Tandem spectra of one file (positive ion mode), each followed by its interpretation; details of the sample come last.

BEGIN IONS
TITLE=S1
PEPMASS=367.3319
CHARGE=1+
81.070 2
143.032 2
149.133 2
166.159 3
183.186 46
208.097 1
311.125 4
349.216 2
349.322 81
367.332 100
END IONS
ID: [M+H]+ of C22H42N2O2, probably 1,13-diazacyclotetracosane-2,14-dione, O=C1CCCCCCCCCCNC(=O)CCCCCCCCCCN1. Class: Lactams. Observed at 1078 s.
Chance of each structure for C22H42N2O2 [M+H]+: 1,13-diazacyclotetracosane-2,14-dione, O=C1CCCCCCCCCCNC(=O)CCCCCCCCCCN1 (0.77); none of these (0.23)
Assigned peaks: m/z 183.186 C11H23N2+; m/z 349.322 C22H41N2O+ (H2O lost); m/z 367.332 C22H43N2O2+ (precursor)

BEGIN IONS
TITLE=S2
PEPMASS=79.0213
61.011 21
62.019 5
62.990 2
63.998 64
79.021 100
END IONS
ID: Best structure, with high confidence: Dimethyl sulfoxide, C[S+](C)[O-] (C2H6OS, [M+H]+). Observed at 1079 s.
Chance of each structure for C2H6OS [M+H]+: Dimethyl sulfoxide, C[S+](C)[O-] (0.90); none of these (0.10)
Assigned peaks: m/z 61.011 C2H5S+ (H2O lost); m/z 79.021 C2H7OS+ (precursor)

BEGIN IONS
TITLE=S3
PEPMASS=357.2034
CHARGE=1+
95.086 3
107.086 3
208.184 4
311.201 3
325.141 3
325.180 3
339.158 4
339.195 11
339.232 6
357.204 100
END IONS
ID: Ion C20H30NaO4+, likely [M+Na]+ of C20H30O4; structure open. Observed at 1080 s.
Assigned peaks: m/z 95.086 C7H11+; m/z 107.086 C8H11+; m/z 339.195 C20H28NaO3+ (H2O lost); m/z 357.204 C20H30NaO4+ (precursor)

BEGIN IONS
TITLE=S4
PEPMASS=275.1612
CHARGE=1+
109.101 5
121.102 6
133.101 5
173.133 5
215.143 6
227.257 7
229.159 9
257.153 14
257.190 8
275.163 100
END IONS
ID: The ion is C15H24NaO3+. Another ion of the same compound would help confirm this. Observed at 1082 s.
Assigned peaks: m/z 109.101 C8H13+; m/z 121.102 C9H13+; m/z 133.101 C10H13+; m/z 173.133 C13H17+; m/z 215.143 C15H19O+ (H5NaO2 lost); m/z 275.163 C15H24NaO3+ (precursor)

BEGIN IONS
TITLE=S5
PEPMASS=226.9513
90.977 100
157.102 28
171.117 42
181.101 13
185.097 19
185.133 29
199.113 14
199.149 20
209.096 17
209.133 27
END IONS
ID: Probably not a sample metabolite as such: salt cluster ion, C3H3O6Na4+. Observed at 1082 s.

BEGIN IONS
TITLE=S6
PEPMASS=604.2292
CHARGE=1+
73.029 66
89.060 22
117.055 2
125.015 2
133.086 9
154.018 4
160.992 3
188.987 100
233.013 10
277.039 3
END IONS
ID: Low-mass fragments fit 133.086 C6H13O3+, 89.060 C4H9O2+, 73.029 C3H5O2+. Tentative formulas, best first: C25H44KNO11P+ 0.48. Observed at 1084 s.

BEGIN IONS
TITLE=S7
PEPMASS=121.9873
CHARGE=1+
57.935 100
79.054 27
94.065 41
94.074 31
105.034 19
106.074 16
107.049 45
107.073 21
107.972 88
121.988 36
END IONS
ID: Likely inorganic or metal-containing ion. A better scan would help confirm this. Observed at 1085 s.

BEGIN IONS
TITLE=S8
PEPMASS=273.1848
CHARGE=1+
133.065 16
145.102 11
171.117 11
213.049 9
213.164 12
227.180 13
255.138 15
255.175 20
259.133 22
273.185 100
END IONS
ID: Best ion formula, uncertain: C18H25O2+. Observed at 1085 s.
Assigned peaks: m/z 133.065 C9H9O+; m/z 145.102 C11H13+; m/z 171.117 C13H15+; m/z 213.164 C16H21+ (C2H4O2 lost); m/z 227.180 C17H23+ (CH2O2 lost); m/z 255.175 C18H23O+ (H2O lost); m/z 273.185 C18H25O2+ (precursor)

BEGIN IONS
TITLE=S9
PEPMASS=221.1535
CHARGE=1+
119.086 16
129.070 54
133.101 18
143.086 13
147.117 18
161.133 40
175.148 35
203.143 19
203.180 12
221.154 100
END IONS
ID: The ion is C14H21O2+. Observed at 1085 s.
Assigned peaks: m/z 119.086 C9H11+; m/z 133.101 C10H13+ (C4H8O2 lost); m/z 143.086 C11H11+ (C3H10O2 lost); m/z 147.117 C11H15+ (C3H6O2 lost); m/z 161.133 C12H17+ (C2H4O2 lost); m/z 175.148 C13H19+ (CH2O2 lost); m/z 203.143 C14H19O+ (H2O lost); m/z 221.154 C14H21O2+ (precursor)

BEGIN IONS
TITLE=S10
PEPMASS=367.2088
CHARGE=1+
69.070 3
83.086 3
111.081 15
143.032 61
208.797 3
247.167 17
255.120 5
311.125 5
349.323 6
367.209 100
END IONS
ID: Ion C18H32NaO6+, likely [M+Na]+ of C18H32O6; structure open. Observed at 1086 s.
Assigned peaks: m/z 69.070 C5H9+; m/z 83.086 C6H11+; m/z 111.081 C7H11O+; m/z 143.032 C4H8NaO4+; m/z 247.167 C14H24NaO2+; m/z 255.120 C11H20NaO5+; m/z 367.209 C18H32NaO6+ (precursor)

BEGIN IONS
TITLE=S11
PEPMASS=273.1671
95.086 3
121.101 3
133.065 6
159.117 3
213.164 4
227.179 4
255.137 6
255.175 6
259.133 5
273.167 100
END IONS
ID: Low-mass fragments fit 159.117 C12H15+, 121.101 C9H13+, 95.086 C7H11+. Observed at 1086 s.

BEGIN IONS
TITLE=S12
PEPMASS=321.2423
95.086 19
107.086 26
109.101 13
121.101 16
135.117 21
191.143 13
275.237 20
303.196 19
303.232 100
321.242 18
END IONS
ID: [M+H]+ of C20H32O3; a weak lead is 12,15-Epoxy-13,14-dimethyloctadeca-12,14,16-trienoic acid, CC=Cc1oc(CCCCCCCCCCC(=O)O)c(C)c1C or something close to it. Observed at 1086 s.
Chance of each structure for C20H32O3 [M+H]+: 12,15-Epoxy-13,14-dimethyloctadeca-12,14,16-trienoic acid, CC=Cc1oc(CCCCCCCCCCC(=O)O)c(C)c1C (0.53); 6-Oxocativic acid, CC1=CC(=O)C2C(C)(C)CCCC2(C)C1CCC(C)CC(=O)O (0.06); none of these (0.41)
Assigned peaks: m/z 95.086 C7H11+; m/z 107.086 C8H11+; m/z 109.101 C8H13+; m/z 121.101 C9H13+; m/z 135.117 C10H15+; m/z 191.143 C13H19O+; m/z 275.237 C19H31O+ (CH2O2 lost); m/z 303.232 C20H31O2+ (H2O lost); m/z 321.242 C20H33O3+ (precursor)

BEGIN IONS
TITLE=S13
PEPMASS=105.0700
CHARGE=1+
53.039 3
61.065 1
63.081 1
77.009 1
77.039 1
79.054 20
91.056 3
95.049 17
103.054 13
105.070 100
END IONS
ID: The ion is C8H9+. Observed at 1087 s.

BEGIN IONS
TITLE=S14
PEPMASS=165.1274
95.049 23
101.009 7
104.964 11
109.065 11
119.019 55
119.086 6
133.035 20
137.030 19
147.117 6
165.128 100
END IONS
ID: The ion is C11H17O+. Observed at 1087 s.

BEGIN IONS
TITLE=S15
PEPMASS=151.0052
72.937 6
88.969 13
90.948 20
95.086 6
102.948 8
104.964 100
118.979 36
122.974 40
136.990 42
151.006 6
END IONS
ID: Likely inorganic or metal-containing ion. Observed at 1087 s.

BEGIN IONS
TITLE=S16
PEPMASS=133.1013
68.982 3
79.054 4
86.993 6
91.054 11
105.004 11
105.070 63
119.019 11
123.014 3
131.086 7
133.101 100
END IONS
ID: The ion is C10H13+. Class: Benzene and substituted derivatives. A better scan would help confirm this. Observed at 1088 s.
Assigned peaks: m/z 79.054 C6H7+ (C4H6 lost); m/z 91.054 C7H7+ (C3H6 lost); m/z 105.070 C8H9+ (C2H4 lost); m/z 133.101 C10H13+ (precursor)

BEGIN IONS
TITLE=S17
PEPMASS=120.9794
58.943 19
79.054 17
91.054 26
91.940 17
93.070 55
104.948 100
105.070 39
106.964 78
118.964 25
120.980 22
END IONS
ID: Probably not a sample metabolite as such: nickel adduct ion, NiC2H7O2+. Observed at 1088 s.

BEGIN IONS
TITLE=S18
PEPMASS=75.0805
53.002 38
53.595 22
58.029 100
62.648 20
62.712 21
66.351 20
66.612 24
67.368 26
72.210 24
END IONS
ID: Ion C4H11O+, likely [M+H]+ of C4H10O; structure open. Observed at 1089 s.

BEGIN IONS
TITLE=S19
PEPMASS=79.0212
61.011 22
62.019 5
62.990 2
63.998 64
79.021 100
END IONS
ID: Best structure, with high confidence: Dimethyl sulfoxide, C[S+](C)[O-] (C2H6OS, [M+H]+). Observed at 1089 s.
Chance of each structure for C2H6OS [M+H]+: Dimethyl sulfoxide, C[S+](C)[O-] (0.90); none of these (0.10)
Assigned peaks: m/z 61.011 C2H5S+ (H2O lost); m/z 79.021 C2H7OS+ (precursor)

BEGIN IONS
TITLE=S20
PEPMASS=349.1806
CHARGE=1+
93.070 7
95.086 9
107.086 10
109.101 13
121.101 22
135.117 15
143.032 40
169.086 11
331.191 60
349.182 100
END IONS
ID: Low-mass fragments fit 135.117 C10H15+, 121.101 C9H13+, 109.101 C8H13+, 107.086 C8H11+, 95.086 C7H11+, 93.070 C7H9+. Observed at 1090 s.

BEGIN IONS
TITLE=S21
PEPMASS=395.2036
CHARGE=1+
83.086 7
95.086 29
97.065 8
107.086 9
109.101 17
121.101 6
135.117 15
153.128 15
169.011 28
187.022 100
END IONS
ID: Best ion formula, uncertain: C19H32NaO7+. The call may need more than this one scan. Observed at 1090 s.
Assigned peaks: m/z 83.086 C6H11+; m/z 95.086 C7H11+; m/z 97.065 C6H9O+; m/z 107.086 C8H11+; m/z 109.101 C8H13+; m/z 121.101 C9H13+; m/z 135.117 C10H15+; m/z 153.128 C10H17O+; m/z 169.011 C5H6NaO5+; m/z 187.022 C5H8NaO6+

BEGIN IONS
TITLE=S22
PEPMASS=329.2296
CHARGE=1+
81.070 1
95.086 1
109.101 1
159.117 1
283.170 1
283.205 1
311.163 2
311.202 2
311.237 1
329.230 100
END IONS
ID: Best ion formula, uncertain: C16H34NaO5+. Another ion of the same compound would help confirm this. Observed at 1091 s.

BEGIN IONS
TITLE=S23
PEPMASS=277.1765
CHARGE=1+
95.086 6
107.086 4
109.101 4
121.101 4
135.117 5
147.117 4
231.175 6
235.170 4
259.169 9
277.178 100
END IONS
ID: Best ion formula, uncertain: C15H26NaO3+. A better scan would help confirm this. Observed at 1093 s.
Assigned peaks: m/z 95.086 C7H11+; m/z 107.086 C8H11+; m/z 109.101 C8H13+; m/z 121.101 C9H13+; m/z 135.117 C10H15+; m/z 147.117 C11H15+; m/z 235.170 C15H23O2+ (H3NaO lost); m/z 277.178 C15H26NaO3+ (precursor)

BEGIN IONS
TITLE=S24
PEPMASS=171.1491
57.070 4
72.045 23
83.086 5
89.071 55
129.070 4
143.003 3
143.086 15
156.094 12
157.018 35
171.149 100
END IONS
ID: Tentatively 3-Cyclohexyl-1,1-dimethylurea, CN(C)C(=O)NC1CCCCC1 (C9H18N2O, [M+H]+). Observed at 1093 s.
Chance of each structure for C9H18N2O [M+H]+: 3-Cyclohexyl-1,1-dimethylurea, CN(C)C(=O)NC1CCCCC1 (0.51); none of these (0.49)
Assigned peaks: m/z 57.070 C4H9+; m/z 72.045 C3H6NO+ (C6H13N lost); m/z 83.086 C6H11+ (C3H8N2O lost); m/z 89.071 C3H9N2O+ (C6H10 lost); m/z 171.149 C9H19N2O+ (precursor)

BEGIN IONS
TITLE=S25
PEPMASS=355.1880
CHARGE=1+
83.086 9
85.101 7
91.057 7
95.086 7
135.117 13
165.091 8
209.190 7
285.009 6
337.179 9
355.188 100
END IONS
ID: Ion C20H28NaO4+, likely [M+Na]+ of C20H28O4; structure open. Observed at 1094 s.
Assigned peaks: m/z 83.086 C6H11+; m/z 85.101 C6H13+; m/z 95.086 C7H11+; m/z 135.117 C10H15+; m/z 165.091 C10H13O2+; m/z 209.190 C14H25O+; m/z 337.179 C20H26NaO3+ (H2O lost); m/z 355.188 C20H28NaO4+ (precursor)

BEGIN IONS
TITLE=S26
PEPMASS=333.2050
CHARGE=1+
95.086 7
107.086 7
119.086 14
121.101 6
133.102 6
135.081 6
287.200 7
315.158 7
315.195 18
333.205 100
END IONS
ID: Best ion formula, uncertain: C20H29O4+. Observed at 1094 s.
Assigned peaks: m/z 95.086 C7H11+; m/z 107.086 C8H11+; m/z 119.086 C9H11+; m/z 121.101 C9H13+; m/z 133.102 C10H13+; m/z 135.081 C9H11O+; m/z 287.200 C19H27O2+ (CH2O2 lost); m/z 315.195 C20H27O3+ (H2O lost); m/z 333.205 C20H29O4+ (precursor)

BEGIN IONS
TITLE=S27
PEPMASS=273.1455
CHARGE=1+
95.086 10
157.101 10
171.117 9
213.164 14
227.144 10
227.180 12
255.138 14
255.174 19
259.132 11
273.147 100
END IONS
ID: Low-mass fragments fit 95.086 C7H11+. Observed at 1095 s.

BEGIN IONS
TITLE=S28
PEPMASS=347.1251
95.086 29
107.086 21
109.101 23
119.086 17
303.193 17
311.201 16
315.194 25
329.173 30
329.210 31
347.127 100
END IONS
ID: Best ion formula, uncertain: C20H20NaO4+. Another ion of the same compound would help confirm this. Observed at 1095 s.
Assigned peaks: m/z 95.086 C7H11+; m/z 107.086 C8H11+; m/z 109.101 C8H13+; m/z 119.086 C9H11+; m/z 347.127 C20H20NaO4+ (precursor)

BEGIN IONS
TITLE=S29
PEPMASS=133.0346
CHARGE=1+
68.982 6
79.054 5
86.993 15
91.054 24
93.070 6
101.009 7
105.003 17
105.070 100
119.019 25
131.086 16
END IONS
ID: Probably not a sample metabolite as such: magnesium adduct ion, MgC3H9O4+. A better scan would help confirm this. Observed at 1096 s.

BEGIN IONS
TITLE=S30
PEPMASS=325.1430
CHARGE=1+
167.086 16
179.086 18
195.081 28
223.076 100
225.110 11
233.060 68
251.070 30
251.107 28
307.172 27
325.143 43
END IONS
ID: Ion C20H21O4+, likely [M+H]+ of C20H20O4; structure open. Observed at 1097 s.
Assigned peaks: m/z 167.086 C13H11+; m/z 179.086 C14H11+; m/z 195.081 C14H11O+; m/z 223.076 C15H11O2+; m/z 251.070 C16H11O3+ (C4H10O lost); m/z 251.107 C17H15O2+ (C3H6O2 lost); m/z 325.143 C20H21O4+ (precursor)

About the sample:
Acquired on: Q Exactive HF
Preparation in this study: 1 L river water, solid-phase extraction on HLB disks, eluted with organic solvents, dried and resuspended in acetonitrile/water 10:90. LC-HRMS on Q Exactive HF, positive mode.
Setting: river, Luxembourg monitoring
Extract: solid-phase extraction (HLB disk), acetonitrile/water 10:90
Method: LC-HRMS Q Exactive HF, positive mode
Material: river surface water
Study: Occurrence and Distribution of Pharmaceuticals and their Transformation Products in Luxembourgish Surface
